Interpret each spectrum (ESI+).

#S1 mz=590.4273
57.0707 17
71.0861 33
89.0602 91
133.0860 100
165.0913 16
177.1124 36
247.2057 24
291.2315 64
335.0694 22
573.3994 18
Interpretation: Tentatively CCCCCCCCCc1ccc(OCCOCCOCCOCCOCCOCCOCCOCCO)cc1 or a related isomer (C31H56O9, [M+NH4]+). Class: Phenol ethers. Estimated probability 0.52. Eluted at 7.0 min.
Assigned peaks: 573.3994 C31H57O9+ (NH3 lost); 291.2315 C19H31O2+; 247.2057 C17H27O+; 165.0913 C10H13O2+; 71.0861 C5H11+; 57.0707 C4H9+
Possible structures for C31H56O9 [M+NH4]+ (probability): CCCCCCCCCc1ccc(OCCOCCOCCOCCOCCOCCOCCOCCO)cc1 (42%); CCCCCCC(C)(C)c1ccc(OCCOCCOCCOCCOCCOCCOCCOCCO)cc1 (7%); CCC(C)CCC(CC)c1ccc(OCCOCCOCCOCCOCCOCCOCCOCCO)cc1 (3%); not listed (48%)

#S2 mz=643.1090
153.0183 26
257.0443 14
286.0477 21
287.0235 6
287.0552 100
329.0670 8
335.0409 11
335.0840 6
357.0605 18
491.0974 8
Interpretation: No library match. Formula candidates: C33H23O14+, score 0.53. The first would be C33H22O14 as [M+H]+. Under C33H23O14+: peaks explained: 491.0974 C26H19O10+, 357.0605 C18H13O8+, 335.0409 C15H11O9+, 329.0670 C17H13O7+, 287.0552 C15H11O6+, 257.0443 C14H9O5+, 153.0183 C7H5O4+. Eluted at 7.0 min.

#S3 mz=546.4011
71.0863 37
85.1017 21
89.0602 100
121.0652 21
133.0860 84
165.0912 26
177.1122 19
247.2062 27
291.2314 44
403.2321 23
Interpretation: Tentatively CCCCCCCCCc1ccc(OCCOCCOCCOCCOCCOCCOCCO)cc1 or a related isomer (C29H52O8, [M+NH4]+). Class: Benzene and substituted derivatives. Estimated probability 0.52. Eluted at 7.1 min.
Assigned peaks: 403.2321 C20H35O8+; 291.2314 C19H31O2+; 247.2062 C17H27O+; 165.0912 C10H13O2+; 121.0652 C8H9O+; 85.1017 C6H13+; 71.0863 C5H11+
Possible structures for C29H52O8 [M+NH4]+ (probability): CCCCCCCCCc1ccc(OCCOCCOCCOCCOCCOCCOCCO)cc1 (22%); CCCCCCC(C)(C)c1ccc(OCCOCCOCCOCCOCCOCCOCCO)cc1 (18%); not listed (60%)

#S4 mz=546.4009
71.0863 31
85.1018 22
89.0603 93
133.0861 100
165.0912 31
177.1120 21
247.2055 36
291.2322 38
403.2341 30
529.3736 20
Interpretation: Tentatively CCCCCCCCCc1ccc(OCCOCCOCCOCCOCCOCCOCCO)cc1 or a related isomer (C29H52O8, [M+NH4]+). Class: Benzene and substituted derivatives. Estimated probability 0.52. Eluted at 7.1 min.
Assigned peaks: 529.3736 C29H53O8+ (NH3 lost); 403.2341 C20H35O8+; 291.2322 C19H31O2+; 247.2055 C17H27O+; 165.0912 C10H13O2+; 85.1018 C6H13+; 71.0863 C5H11+
Possible structures for C29H52O8 [M+NH4]+ (probability): CCCCCCCCCc1ccc(OCCOCCOCCOCCOCCOCCOCCO)cc1 (22%); CCCCCCC(C)(C)c1ccc(OCCOCCOCCOCCOCCOCCOCCO)cc1 (18%); not listed (60%)

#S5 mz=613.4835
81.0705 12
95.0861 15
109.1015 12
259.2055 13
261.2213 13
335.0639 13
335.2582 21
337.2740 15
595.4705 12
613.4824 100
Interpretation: Ion C39H65O5+, likely [M+H]+ of C39H64O5; structure open. Class: Glycerolipids. Estimated probability 0.86. Eluted at 7.1 min.
Assigned peaks: 613.4824 precursor; 595.4705 C39H63O4+ (H2O lost); 337.2740 C21H37O3+; 335.2582 C21H35O3+; 261.2213 C18H29O+; 259.2055 C18H27O+; 109.1015 C8H13+; 95.0861 C7H11+; 81.0705 C6H9+

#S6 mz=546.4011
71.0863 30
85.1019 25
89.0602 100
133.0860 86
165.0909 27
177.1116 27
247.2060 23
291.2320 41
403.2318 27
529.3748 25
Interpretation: Tentatively CCCCCCCCCc1ccc(OCCOCCOCCOCCOCCOCCOCCO)cc1 or a related isomer (C29H52O8, [M+NH4]+). Class: Benzene and substituted derivatives. Estimated probability 0.52. Eluted at 7.1 min.
Assigned peaks: 529.3748 C29H53O8+ (NH3 lost); 403.2318 C20H35O8+; 291.2320 C19H31O2+; 247.2060 C17H27O+; 165.0909 C10H13O2+; 85.1019 C6H13+; 71.0863 C5H11+
Possible structures for C29H52O8 [M+NH4]+ (probability): CCCCCCCCCc1ccc(OCCOCCOCCOCCOCCOCCOCCO)cc1 (22%); CCCCCCC(C)(C)c1ccc(OCCOCCOCCOCCOCCOCCOCCO)cc1 (18%); not listed (60%)

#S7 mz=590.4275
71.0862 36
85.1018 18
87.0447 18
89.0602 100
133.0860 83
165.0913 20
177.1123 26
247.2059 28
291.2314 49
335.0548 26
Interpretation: Tentatively CCCCCCCCCc1ccc(OCCOCCOCCOCCOCCOCCOCCOCCO)cc1 or a related isomer (C31H56O9, [M+NH4]+). Class: Phenol ethers. Estimated probability 0.52. Eluted at 7.1 min.
Assigned peaks: 291.2314 C19H31O2+; 247.2059 C17H27O+; 165.0913 C10H13O2+; 87.0447 C4H7O2+; 85.1018 C6H13+; 71.0862 C5H11+
Possible structures for C31H56O9 [M+NH4]+ (probability): CCCCCCCCCc1ccc(OCCOCCOCCOCCOCCOCCOCCOCCO)cc1 (42%); CCCCCCC(C)(C)c1ccc(OCCOCCOCCOCCOCCOCCOCCOCCO)cc1 (7%); CCC(C)CCC(CC)c1ccc(OCCOCCOCCOCCOCCOCCOCCOCCO)cc1 (3%); not listed (48%)

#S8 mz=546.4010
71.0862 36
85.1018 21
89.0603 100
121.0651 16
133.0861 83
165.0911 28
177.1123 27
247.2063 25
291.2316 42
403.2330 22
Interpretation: Tentatively CCCCCCCCCc1ccc(OCCOCCOCCOCCOCCOCCOCCO)cc1 or a related isomer (C29H52O8, [M+NH4]+). Class: Benzene and substituted derivatives. Estimated probability 0.52. Eluted at 7.1 min.
Assigned peaks: 403.2330 C20H35O8+; 291.2316 C19H31O2+; 247.2063 C17H27O+; 165.0911 C10H13O2+; 121.0651 C8H9O+; 85.1018 C6H13+; 71.0862 C5H11+
Possible structures for C29H52O8 [M+NH4]+ (probability): CCCCCCCCCc1ccc(OCCOCCOCCOCCOCCOCCOCCO)cc1 (22%); CCCCCCC(C)(C)c1ccc(OCCOCCOCCOCCOCCOCCOCCO)cc1 (18%); not listed (60%)

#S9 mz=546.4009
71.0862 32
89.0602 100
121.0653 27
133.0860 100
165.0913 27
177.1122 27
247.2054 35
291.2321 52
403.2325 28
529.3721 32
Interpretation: Tentatively CCCCCCCCCc1ccc(OCCOCCOCCOCCOCCOCCOCCO)cc1 or a related isomer (C29H52O8, [M+NH4]+). Class: Benzene and substituted derivatives. Estimated probability 0.52. Eluted at 7.1 min.
Assigned peaks: 529.3721 C29H53O8+ (NH3 lost); 403.2325 C20H35O8+; 291.2321 C19H31O2+; 247.2054 C17H27O+; 165.0913 C10H13O2+; 121.0653 C8H9O+; 71.0862 C5H11+
Possible structures for C29H52O8 [M+NH4]+ (probability): CCCCCCCCCc1ccc(OCCOCCOCCOCCOCCOCCOCCO)cc1 (22%); CCCCCCC(C)(C)c1ccc(OCCOCCOCCOCCOCCOCCOCCO)cc1 (18%); not listed (60%)

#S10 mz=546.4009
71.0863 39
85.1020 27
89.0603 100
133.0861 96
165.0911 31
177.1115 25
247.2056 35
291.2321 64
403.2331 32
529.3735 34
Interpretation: Tentatively CCCCCCCCCc1ccc(OCCOCCOCCOCCOCCOCCOCCO)cc1 or a related isomer (C29H52O8, [M+NH4]+). Class: Benzene and substituted derivatives. Estimated probability 0.52. Eluted at 7.1 min.
Assigned peaks: 529.3735 C29H53O8+ (NH3 lost); 403.2331 C20H35O8+; 291.2321 C19H31O2+; 247.2056 C17H27O+; 165.0911 C10H13O2+; 85.1020 C6H13+; 71.0863 C5H11+
Possible structures for C29H52O8 [M+NH4]+ (probability): CCCCCCCCCc1ccc(OCCOCCOCCOCCOCCOCCOCCO)cc1 (22%); CCCCCCC(C)(C)c1ccc(OCCOCCOCCOCCOCCOCCOCCO)cc1 (18%); not listed (60%)

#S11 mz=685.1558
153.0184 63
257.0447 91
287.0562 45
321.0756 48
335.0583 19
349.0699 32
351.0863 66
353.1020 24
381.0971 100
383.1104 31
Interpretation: Ion C36H29O14+, likely [M+H]+ of C36H28O14; structure open. Estimated probability 0.84. Eluted at 7.1 min.
Assigned peaks: 381.0971 C21H17O7+; 353.1020 C20H17O6+; 351.0863 C20H15O6+; 349.0699 C20H13O6+; 321.0756 C19H13O5+; 287.0562 C15H11O6+; 257.0447 C14H9O5+; 153.0184 C7H5O4+

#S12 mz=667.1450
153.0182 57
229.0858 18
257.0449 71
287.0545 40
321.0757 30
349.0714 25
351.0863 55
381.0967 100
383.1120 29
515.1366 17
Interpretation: Ion formula probably C36H27O13+. This ion alone may not settle the call. Estimated probability 0.82. Eluted at 7.1 min.
Assigned peaks: 515.1366 C29H23O9+; 383.1120 C21H19O7+; 381.0967 C21H17O7+; 351.0863 C20H15O6+; 349.0714 C20H13O6+; 321.0757 C19H13O5+; 287.0545 C15H11O6+; 257.0449 C14H9O5+; 229.0858 C14H13O3+; 153.0182 C7H5O4+

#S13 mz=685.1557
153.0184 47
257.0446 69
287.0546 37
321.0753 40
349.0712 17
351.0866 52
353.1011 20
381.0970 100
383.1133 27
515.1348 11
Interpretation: Ion C36H29O14+, likely [M+H]+ of C36H28O14; structure open. Estimated probability 0.85. Eluted at 7.1 min.
Assigned peaks: 515.1348 C29H23O9+; 383.1133 C21H19O7+; 381.0970 C21H17O7+; 353.1011 C20H17O6+; 351.0866 C20H15O6+; 349.0712 C20H13O6+; 321.0753 C19H13O5+; 287.0546 C15H11O6+; 257.0446 C14H9O5+; 153.0184 C7H5O4+

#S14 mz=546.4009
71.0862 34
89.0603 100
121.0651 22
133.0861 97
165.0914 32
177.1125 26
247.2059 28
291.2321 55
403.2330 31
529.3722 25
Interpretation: Tentatively CCCCCCCCCc1ccc(OCCOCCOCCOCCOCCOCCOCCO)cc1 or a related isomer (C29H52O8, [M+NH4]+). Class: Benzene and substituted derivatives. Estimated probability 0.52. Eluted at 7.1 min.
Assigned peaks: 529.3722 C29H53O8+ (NH3 lost); 403.2330 C20H35O8+; 291.2321 C19H31O2+; 247.2059 C17H27O+; 165.0914 C10H13O2+; 121.0651 C8H9O+; 71.0862 C5H11+
Possible structures for C29H52O8 [M+NH4]+ (probability): CCCCCCCCCc1ccc(OCCOCCOCCOCCOCCOCCOCCO)cc1 (22%); CCCCCCC(C)(C)c1ccc(OCCOCCOCCOCCOCCOCCOCCO)cc1 (18%); not listed (60%)

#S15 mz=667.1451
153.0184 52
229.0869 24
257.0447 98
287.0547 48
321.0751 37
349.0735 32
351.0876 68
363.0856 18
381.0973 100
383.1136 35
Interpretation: Ion formula probably C36H27O13+. This ion alone may not settle the call. Estimated probability 0.83. Eluted at 7.1 min.
Assigned peaks: 383.1136 C21H19O7+; 381.0973 C21H17O7+; 363.0856 C21H15O6+; 351.0876 C20H15O6+; 321.0751 C19H13O5+; 287.0547 C15H11O6+; 257.0447 C14H9O5+; 229.0869 C14H13O3+; 153.0184 C7H5O4+

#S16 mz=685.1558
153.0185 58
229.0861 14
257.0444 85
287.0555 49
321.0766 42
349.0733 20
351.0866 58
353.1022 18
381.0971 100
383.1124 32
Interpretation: Ion C36H29O14+, likely [M+H]+ of C36H28O14; structure open. Estimated probability 0.85. Eluted at 7.2 min.
Assigned peaks: 383.1124 C21H19O7+; 381.0971 C21H17O7+; 353.1022 C20H17O6+; 351.0866 C20H15O6+; 321.0766 C19H13O5+; 287.0555 C15H11O6+; 257.0444 C14H9O5+; 229.0861 C14H13O3+; 153.0185 C7H5O4+

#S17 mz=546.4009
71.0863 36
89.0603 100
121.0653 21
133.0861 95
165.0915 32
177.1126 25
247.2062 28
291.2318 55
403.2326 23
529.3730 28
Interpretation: Tentatively CCCCCCCCCc1ccc(OCCOCCOCCOCCOCCOCCOCCO)cc1 or a related isomer (C29H52O8, [M+NH4]+). Class: Benzene and substituted derivatives. Estimated probability 0.52. Eluted at 7.2 min.
Assigned peaks: 529.3730 C29H53O8+ (NH3 lost); 403.2326 C20H35O8+; 291.2318 C19H31O2+; 247.2062 C17H27O+; 165.0915 C10H13O2+; 121.0653 C8H9O+; 71.0863 C5H11+
Possible structures for C29H52O8 [M+NH4]+ (probability): CCCCCCCCCc1ccc(OCCOCCOCCOCCOCCOCCOCCO)cc1 (22%); CCCCCCC(C)(C)c1ccc(OCCOCCOCCOCCOCCOCCOCCO)cc1 (18%); not listed (60%)

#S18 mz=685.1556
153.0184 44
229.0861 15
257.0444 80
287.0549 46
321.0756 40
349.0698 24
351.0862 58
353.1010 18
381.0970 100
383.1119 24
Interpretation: Ion C36H29O14+, likely [M+H]+ of C36H28O14; structure open. Estimated probability 0.85. Eluted at 7.2 min.
Assigned peaks: 383.1119 C21H19O7+; 381.0970 C21H17O7+; 353.1010 C20H17O6+; 351.0862 C20H15O6+; 349.0698 C20H13O6+; 321.0756 C19H13O5+; 287.0549 C15H11O6+; 257.0444 C14H9O5+; 229.0861 C14H13O3+; 153.0184 C7H5O4+

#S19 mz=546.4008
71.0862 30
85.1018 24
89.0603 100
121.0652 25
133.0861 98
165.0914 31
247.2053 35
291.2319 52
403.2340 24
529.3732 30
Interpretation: Tentatively CCCCCCCCCc1ccc(OCCOCCOCCOCCOCCOCCOCCO)cc1 or a related isomer (C29H52O8, [M+NH4]+). Class: Benzene and substituted derivatives. Estimated probability 0.52. Eluted at 7.2 min.
Assigned peaks: 529.3732 C29H53O8+ (NH3 lost); 403.2340 C20H35O8+; 291.2319 C19H31O2+; 247.2053 C17H27O+; 165.0914 C10H13O2+; 121.0652 C8H9O+; 85.1018 C6H13+; 71.0862 C5H11+
Possible structures for C29H52O8 [M+NH4]+ (probability): CCCCCCCCCc1ccc(OCCOCCOCCOCCOCCOCCOCCO)cc1 (22%); CCCCCCC(C)(C)c1ccc(OCCOCCOCCOCCOCCOCCOCCO)cc1 (18%); not listed (60%)

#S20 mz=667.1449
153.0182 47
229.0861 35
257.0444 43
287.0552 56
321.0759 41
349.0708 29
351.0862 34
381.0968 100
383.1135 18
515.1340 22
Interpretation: Ion formula probably C36H27O13+. This ion alone may not settle the call. Estimated probability 0.82. Eluted at 7.2 min.
Assigned peaks: 515.1340 C29H23O9+; 383.1135 C21H19O7+; 381.0968 C21H17O7+; 351.0862 C20H15O6+; 349.0708 C20H13O6+; 321.0759 C19H13O5+; 287.0552 C15H11O6+; 257.0444 C14H9O5+; 229.0861 C14H13O3+; 153.0182 C7H5O4+

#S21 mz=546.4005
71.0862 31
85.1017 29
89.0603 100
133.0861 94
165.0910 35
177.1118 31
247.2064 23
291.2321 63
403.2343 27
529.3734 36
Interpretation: Tentatively CCCCCCCCCc1ccc(OCCOCCOCCOCCOCCOCCOCCO)cc1 or a related isomer (C29H52O8, [M+NH4]+). Class: Benzene and substituted derivatives. Estimated probability 0.52. Eluted at 7.2 min.
Assigned peaks: 529.3734 C29H53O8+ (NH3 lost); 403.2343 C20H35O8+; 291.2321 C19H31O2+; 247.2064 C17H27O+; 165.0910 C10H13O2+; 85.1017 C6H13+; 71.0862 C5H11+
Possible structures for C29H52O8 [M+NH4]+ (probability): CCCCCCCCCc1ccc(OCCOCCOCCOCCOCCOCCOCCO)cc1 (22%); CCCCCCC(C)(C)c1ccc(OCCOCCOCCOCCOCCOCCOCCO)cc1 (18%); not listed (60%)

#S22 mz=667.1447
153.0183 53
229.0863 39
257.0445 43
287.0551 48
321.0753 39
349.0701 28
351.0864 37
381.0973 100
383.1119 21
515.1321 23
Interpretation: Ion formula probably C36H27O13+. This ion alone may not settle the call. Estimated probability 0.83. Eluted at 7.2 min.
Assigned peaks: 515.1321 C29H23O9+; 383.1119 C21H19O7+; 381.0973 C21H17O7+; 351.0864 C20H15O6+; 349.0701 C20H13O6+; 321.0753 C19H13O5+; 287.0551 C15H11O6+; 257.0445 C14H9O5+; 229.0863 C14H13O3+; 153.0183 C7H5O4+

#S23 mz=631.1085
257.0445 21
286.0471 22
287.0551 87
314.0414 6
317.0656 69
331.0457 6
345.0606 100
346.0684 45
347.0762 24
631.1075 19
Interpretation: Ion C32H23O14+, likely [M+H]+ of C32H22O14; structure open. Class: Flavonoids. This scan alone may not settle the call. Estimated probability 0.74. Eluted at 7.2 min.
Assigned peaks: 631.1075 precursor; 347.0762 C17H15O8+; 346.0684 C17H14O8+•; 345.0606 C17H13O8+; 331.0457 C16H11O8+; 317.0656 C16H13O7+; 287.0551 C15H11O6+; 286.0471 C15H10O6+•; 257.0445 C14H9O5+

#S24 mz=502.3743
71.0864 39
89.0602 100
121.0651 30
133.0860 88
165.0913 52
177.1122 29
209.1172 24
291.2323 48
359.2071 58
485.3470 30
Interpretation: Tentatively CCCCCCCCCc1ccc(OCCOCCOCCOCCOCCOCCO)cc1 or a related isomer (C27H48O7, [M+NH4]+). Class: Benzene and substituted derivatives. Estimated probability 0.51. Eluted at 7.2 min.
Assigned peaks: 485.3470 C27H49O7+ (NH3 lost); 359.2071 C18H31O7+; 209.1172 C12H17O3+; 165.0913 C10H13O2+; 121.0651 C8H9O+; 71.0864 C5H11+
Possible structures for C27H48O7 [M+NH4]+ (probability): CCCCCCC(C)(C)c1ccc(OCCOCCOCCOCCOCCOCCO)cc1 (21%); CCCCCCCCCc1ccc(OCCOCCOCCOCCOCCOCCO)cc1 (14%); not listed (65%)

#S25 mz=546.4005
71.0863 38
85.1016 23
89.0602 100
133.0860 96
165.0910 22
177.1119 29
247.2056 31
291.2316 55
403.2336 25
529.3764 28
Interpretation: Tentatively CCCCCCCCCc1ccc(OCCOCCOCCOCCOCCOCCOCCO)cc1 or a related isomer (C29H52O8, [M+NH4]+). Class: Benzene and substituted derivatives. Estimated probability 0.52. Eluted at 7.2 min.
Assigned peaks: 529.3764 C29H53O8+ (NH3 lost); 403.2336 C20H35O8+; 291.2316 C19H31O2+; 247.2056 C17H27O+; 165.0910 C10H13O2+; 85.1016 C6H13+; 71.0863 C5H11+
Possible structures for C29H52O8 [M+NH4]+ (probability): CCCCCCCCCc1ccc(OCCOCCOCCOCCOCCOCCOCCO)cc1 (22%); CCCCCCC(C)(C)c1ccc(OCCOCCOCCOCCOCCOCCOCCO)cc1 (18%); not listed (60%)

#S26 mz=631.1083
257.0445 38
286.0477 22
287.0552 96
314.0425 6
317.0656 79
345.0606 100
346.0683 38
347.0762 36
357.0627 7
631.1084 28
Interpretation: Ion C32H23O14+, likely [M+H]+ of C32H22O14; structure open. Class: Flavonoids. This scan alone may not settle the call. Estimated probability 0.74. Eluted at 7.2 min.
Assigned peaks: 631.1084 precursor; 357.0627 C18H13O8+; 347.0762 C17H15O8+; 346.0683 C17H14O8+•; 345.0606 C17H13O8+; 317.0656 C16H13O7+; 287.0552 C15H11O6+; 286.0477 C15H10O6+•; 257.0445 C14H9O5+

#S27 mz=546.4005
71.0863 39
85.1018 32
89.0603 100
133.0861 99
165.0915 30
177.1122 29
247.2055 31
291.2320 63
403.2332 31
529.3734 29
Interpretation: Tentatively CCCCCCCCCc1ccc(OCCOCCOCCOCCOCCOCCOCCO)cc1 or a related isomer (C29H52O8, [M+NH4]+). Class: Benzene and substituted derivatives. Estimated probability 0.52. Eluted at 7.2 min.
Assigned peaks: 529.3734 C29H53O8+ (NH3 lost); 403.2332 C20H35O8+; 291.2320 C19H31O2+; 247.2055 C17H27O+; 165.0915 C10H13O2+; 85.1018 C6H13+; 71.0863 C5H11+
Possible structures for C29H52O8 [M+NH4]+ (probability): CCCCCCCCCc1ccc(OCCOCCOCCOCCOCCOCCOCCO)cc1 (22%); CCCCCCC(C)(C)c1ccc(OCCOCCOCCOCCOCCOCCOCCO)cc1 (18%); not listed (60%)

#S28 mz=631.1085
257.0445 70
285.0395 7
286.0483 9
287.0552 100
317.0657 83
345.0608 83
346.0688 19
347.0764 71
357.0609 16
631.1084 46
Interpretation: Ion C32H23O14+, likely [M+H]+ of C32H22O14; structure open. Class: Flavonoids. This scan alone may not settle the call. Estimated probability 0.74. Eluted at 7.2 min.
Assigned peaks: 631.1084 precursor; 357.0609 C18H13O8+; 347.0764 C17H15O8+; 346.0688 C17H14O8+•; 345.0608 C17H13O8+; 317.0657 C16H13O7+; 287.0552 C15H11O6+; 285.0395 C15H9O6+; 257.0445 C14H9O5+

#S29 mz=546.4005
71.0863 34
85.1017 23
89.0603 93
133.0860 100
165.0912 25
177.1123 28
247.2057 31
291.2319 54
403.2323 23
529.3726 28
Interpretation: Tentatively CCCCCCCCCc1ccc(OCCOCCOCCOCCOCCOCCOCCO)cc1 or a related isomer (C29H52O8, [M+NH4]+). Class: Benzene and substituted derivatives. Estimated probability 0.52. Eluted at 7.2 min.
Assigned peaks: 529.3726 C29H53O8+ (NH3 lost); 403.2323 C20H35O8+; 291.2319 C19H31O2+; 247.2057 C17H27O+; 165.0912 C10H13O2+; 85.1017 C6H13+; 71.0863 C5H11+
Possible structures for C29H52O8 [M+NH4]+ (probability): CCCCCCCCCc1ccc(OCCOCCOCCOCCOCCOCCOCCO)cc1 (22%); CCCCCCC(C)(C)c1ccc(OCCOCCOCCOCCOCCOCCOCCO)cc1 (18%); not listed (60%)

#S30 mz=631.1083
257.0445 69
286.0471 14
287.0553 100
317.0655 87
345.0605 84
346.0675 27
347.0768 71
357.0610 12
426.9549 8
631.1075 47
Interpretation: Ion C32H23O14+, likely [M+H]+ of C32H22O14; structure open. This scan alone may not settle the call. Estimated probability 0.74. Eluted at 7.2 min.
Assigned peaks: 631.1075 precursor; 357.0610 C18H13O8+; 347.0768 C17H15O8+; 346.0675 C17H14O8+•; 345.0605 C17H13O8+; 317.0655 C16H13O7+; 287.0553 C15H11O6+; 286.0471 C15H10O6+•; 257.0445 C14H9O5+

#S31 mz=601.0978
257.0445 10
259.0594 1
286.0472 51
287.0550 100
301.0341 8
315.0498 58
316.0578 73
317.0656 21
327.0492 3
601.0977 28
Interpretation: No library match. Formula candidates: C31H21O13+, score 0.69; C26H26NaO13S+, score 0.10. The first would be C31H20O13 as [M+H]+. Under C31H21O13+: fragments: 317.0656 C16H13O7+, 315.0498 C16H11O7+, 301.0341 C15H9O7+, 287.0550 C15H11O6+, 257.0445 C14H9O5+. Eluted at 7.3 min.

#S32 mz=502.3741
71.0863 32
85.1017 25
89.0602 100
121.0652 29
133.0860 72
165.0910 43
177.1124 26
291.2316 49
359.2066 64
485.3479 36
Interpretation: Tentatively CCCCCCCCCc1ccc(OCCOCCOCCOCCOCCOCCO)cc1 or a related isomer (C27H48O7, [M+NH4]+). Class: Benzene and substituted derivatives. Estimated probability 0.51. Eluted at 7.3 min.
Assigned peaks: 485.3479 C27H49O7+ (NH3 lost); 359.2066 C18H31O7+; 165.0910 C10H13O2+; 121.0652 C8H9O+; 85.1017 C6H13+; 71.0863 C5H11+
Possible structures for C27H48O7 [M+NH4]+ (probability): CCCCCCC(C)(C)c1ccc(OCCOCCOCCOCCOCCOCCO)cc1 (21%); CCCCCCCCCc1ccc(OCCOCCOCCOCCOCCOCCO)cc1 (14%); not listed (65%)

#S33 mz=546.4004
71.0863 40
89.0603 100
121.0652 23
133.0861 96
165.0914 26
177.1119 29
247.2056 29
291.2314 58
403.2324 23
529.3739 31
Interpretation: Tentatively CCCCCCCCCc1ccc(OCCOCCOCCOCCOCCOCCOCCO)cc1 or a related isomer (C29H52O8, [M+NH4]+). Class: Benzene and substituted derivatives. Estimated probability 0.52. Eluted at 7.3 min.
Assigned peaks: 529.3739 C29H53O8+ (NH3 lost); 403.2324 C20H35O8+; 291.2314 C19H31O2+; 247.2056 C17H27O+; 165.0914 C10H13O2+; 121.0652 C8H9O+; 71.0863 C5H11+
Possible structures for C29H52O8 [M+NH4]+ (probability): CCCCCCCCCc1ccc(OCCOCCOCCOCCOCCOCCOCCO)cc1 (22%); CCCCCCC(C)(C)c1ccc(OCCOCCOCCOCCOCCOCCOCCO)cc1 (18%); not listed (60%)

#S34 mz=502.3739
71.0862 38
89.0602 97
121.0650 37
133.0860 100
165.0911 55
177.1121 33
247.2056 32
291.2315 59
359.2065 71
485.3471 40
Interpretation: Tentatively CCCCCCCCCc1ccc(OCCOCCOCCOCCOCCOCCO)cc1 or a related isomer (C27H48O7, [M+NH4]+). Class: Benzene and substituted derivatives. Estimated probability 0.51. Eluted at 7.3 min.
Assigned peaks: 485.3471 C27H49O7+ (NH3 lost); 359.2065 C18H31O7+; 247.2056 C17H27O+; 165.0911 C10H13O2+; 121.0650 C8H9O+; 71.0862 C5H11+
Possible structures for C27H48O7 [M+NH4]+ (probability): CCCCCCC(C)(C)c1ccc(OCCOCCOCCOCCOCCOCCO)cc1 (21%); CCCCCCCCCc1ccc(OCCOCCOCCOCCOCCOCCO)cc1 (14%); not listed (65%)

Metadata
Organism or sample type: Podophyllum peltatum
Mass spectrometer: Orbitrap Fusion
Study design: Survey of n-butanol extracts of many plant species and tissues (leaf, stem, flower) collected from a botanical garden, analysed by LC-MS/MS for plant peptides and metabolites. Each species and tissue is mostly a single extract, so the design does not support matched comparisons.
Material: stem
Setting: botanical garden, adult live plants
Project: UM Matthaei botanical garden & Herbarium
